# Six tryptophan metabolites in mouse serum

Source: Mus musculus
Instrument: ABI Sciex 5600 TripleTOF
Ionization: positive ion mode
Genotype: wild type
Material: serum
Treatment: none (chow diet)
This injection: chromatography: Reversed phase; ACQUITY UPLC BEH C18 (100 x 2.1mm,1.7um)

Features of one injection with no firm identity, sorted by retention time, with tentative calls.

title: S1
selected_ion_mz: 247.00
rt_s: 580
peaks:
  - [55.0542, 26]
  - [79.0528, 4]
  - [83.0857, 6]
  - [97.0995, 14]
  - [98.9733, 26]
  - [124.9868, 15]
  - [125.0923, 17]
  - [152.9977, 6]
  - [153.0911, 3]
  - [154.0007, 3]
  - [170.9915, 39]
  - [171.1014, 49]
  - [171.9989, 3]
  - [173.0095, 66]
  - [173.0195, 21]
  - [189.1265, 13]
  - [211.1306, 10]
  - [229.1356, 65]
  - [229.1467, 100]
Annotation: Low-mass fragments fit 55.0542 C4H7+. No confident formula. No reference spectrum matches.

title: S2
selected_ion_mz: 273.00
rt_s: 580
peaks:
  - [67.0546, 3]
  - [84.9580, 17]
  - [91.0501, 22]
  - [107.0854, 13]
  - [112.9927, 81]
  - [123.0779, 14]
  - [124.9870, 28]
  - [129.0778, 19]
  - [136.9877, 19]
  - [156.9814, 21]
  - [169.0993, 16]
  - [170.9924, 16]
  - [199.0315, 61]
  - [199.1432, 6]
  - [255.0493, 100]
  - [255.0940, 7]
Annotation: Reads as inorganic or metal-containing ion. This scan alone may not settle the call. (p = 0.78)

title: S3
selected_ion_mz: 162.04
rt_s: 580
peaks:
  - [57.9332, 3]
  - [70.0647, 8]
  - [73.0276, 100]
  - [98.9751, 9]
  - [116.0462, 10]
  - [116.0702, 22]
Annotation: No confident formula. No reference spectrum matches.

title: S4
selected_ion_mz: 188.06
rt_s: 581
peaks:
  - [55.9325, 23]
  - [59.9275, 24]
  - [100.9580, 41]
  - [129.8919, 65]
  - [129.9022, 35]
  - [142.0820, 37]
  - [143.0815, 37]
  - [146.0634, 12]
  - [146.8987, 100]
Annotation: Reads as inorganic or metal-containing ion. This scan alone may not settle the call. (p = 0.78)

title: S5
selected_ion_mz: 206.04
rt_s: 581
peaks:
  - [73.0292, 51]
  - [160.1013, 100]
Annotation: Reads as inorganic or metal-containing ion. This scan alone may not settle the call. (p = 0.78)

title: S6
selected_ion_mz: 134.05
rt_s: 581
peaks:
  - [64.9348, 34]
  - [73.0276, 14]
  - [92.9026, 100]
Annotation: Reads as inorganic or metal-containing ion. This scan alone may not settle the call. (p = 0.78)

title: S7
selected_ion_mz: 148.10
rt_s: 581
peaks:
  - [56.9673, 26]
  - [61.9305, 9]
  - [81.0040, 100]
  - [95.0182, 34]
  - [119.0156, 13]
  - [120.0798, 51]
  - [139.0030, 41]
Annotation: Reads as inorganic or metal-containing ion. This scan alone may not settle the call. (p = 0.78)

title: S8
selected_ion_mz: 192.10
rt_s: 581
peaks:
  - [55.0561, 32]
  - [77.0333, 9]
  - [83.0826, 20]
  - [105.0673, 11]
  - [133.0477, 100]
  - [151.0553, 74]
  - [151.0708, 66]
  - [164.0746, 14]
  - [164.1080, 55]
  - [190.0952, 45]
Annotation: Reads as inorganic or metal-containing ion. This scan alone may not settle the call. (p = 0.78)

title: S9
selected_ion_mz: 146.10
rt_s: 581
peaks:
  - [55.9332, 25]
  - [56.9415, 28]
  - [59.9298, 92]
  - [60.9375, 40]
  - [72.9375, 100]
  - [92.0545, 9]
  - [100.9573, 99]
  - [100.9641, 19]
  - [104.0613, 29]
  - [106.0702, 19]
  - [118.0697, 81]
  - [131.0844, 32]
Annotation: Reads as inorganic or metal-containing ion. This scan alone may not settle the call. (p = 0.78)

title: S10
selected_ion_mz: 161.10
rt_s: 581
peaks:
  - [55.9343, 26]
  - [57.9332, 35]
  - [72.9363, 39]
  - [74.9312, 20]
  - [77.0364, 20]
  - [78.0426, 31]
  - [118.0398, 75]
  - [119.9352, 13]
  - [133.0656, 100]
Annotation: Reads as inorganic or metal-containing ion. This scan alone may not settle the call. (p = 0.78)

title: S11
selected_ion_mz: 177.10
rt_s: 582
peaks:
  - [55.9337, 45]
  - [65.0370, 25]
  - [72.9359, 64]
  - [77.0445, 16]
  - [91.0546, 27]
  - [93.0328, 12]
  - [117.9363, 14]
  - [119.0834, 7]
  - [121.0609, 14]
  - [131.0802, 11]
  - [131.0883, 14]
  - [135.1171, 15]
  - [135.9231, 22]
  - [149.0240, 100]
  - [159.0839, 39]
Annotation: Reads as inorganic or metal-containing ion. This scan alone may not settle the call. (p = 0.78)

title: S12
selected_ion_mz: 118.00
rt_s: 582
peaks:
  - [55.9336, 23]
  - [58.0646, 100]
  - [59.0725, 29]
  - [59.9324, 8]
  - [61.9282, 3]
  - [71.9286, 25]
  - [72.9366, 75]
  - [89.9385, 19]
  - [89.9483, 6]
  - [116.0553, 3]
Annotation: Reads as inorganic or metal-containing ion. (p = 0.80)

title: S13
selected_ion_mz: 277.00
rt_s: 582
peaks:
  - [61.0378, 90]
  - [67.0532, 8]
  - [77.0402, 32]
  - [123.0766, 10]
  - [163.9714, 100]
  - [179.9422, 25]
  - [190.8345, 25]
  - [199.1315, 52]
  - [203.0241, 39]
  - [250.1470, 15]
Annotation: Reads as inorganic or metal-containing ion. This scan alone may not settle the call. (p = 0.78)

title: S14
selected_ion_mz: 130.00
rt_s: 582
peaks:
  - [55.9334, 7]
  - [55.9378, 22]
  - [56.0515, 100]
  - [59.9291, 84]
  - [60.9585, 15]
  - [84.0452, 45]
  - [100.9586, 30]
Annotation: Reads as inorganic or metal-containing ion. (p = 0.80)

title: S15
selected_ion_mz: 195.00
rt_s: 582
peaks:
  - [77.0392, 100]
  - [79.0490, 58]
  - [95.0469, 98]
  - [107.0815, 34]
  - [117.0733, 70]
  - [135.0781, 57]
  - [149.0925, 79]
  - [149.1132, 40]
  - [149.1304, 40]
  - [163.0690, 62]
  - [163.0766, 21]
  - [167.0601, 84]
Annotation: No confident formula. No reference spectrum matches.

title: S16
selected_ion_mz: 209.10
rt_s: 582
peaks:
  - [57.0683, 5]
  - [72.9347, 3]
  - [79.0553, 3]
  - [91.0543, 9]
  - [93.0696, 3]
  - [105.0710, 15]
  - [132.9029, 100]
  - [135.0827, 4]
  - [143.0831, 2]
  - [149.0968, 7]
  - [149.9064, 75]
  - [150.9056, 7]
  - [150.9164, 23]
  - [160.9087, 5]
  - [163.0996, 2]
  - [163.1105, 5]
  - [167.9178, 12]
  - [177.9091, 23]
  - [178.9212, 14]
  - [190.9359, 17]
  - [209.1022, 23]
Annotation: Reads as inorganic or metal-containing ion. (p = 0.80)

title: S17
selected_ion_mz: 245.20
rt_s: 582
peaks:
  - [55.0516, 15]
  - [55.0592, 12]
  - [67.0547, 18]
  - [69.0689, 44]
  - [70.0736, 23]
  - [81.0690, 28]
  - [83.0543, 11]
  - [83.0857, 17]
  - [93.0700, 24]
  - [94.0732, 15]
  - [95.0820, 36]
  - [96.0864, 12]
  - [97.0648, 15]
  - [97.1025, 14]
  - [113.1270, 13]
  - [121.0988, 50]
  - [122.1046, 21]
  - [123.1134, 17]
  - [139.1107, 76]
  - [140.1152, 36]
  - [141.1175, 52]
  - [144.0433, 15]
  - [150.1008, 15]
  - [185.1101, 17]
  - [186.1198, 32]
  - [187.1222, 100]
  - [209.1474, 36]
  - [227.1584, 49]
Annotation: Reads as inorganic or metal-containing ion. This scan alone may not settle the call. (p = 0.78)

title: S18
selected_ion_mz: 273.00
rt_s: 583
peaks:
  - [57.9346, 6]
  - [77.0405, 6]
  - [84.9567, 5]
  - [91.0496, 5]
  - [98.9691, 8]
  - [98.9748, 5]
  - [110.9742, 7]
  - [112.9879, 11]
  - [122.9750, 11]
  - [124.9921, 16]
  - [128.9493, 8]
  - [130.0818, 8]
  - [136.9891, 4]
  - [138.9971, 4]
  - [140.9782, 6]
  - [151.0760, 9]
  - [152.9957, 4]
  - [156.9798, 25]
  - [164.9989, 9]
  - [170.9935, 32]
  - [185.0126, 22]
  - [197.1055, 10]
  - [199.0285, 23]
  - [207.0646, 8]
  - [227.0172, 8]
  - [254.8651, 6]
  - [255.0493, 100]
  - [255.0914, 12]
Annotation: Reads as inorganic or metal-containing ion. This scan alone may not settle the call. (p = 0.78)

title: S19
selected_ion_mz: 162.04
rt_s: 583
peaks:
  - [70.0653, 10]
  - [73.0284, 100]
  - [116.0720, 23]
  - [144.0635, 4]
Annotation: Low-mass fragments fit 73.0284 C3H5O2+. No confident formula. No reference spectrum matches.
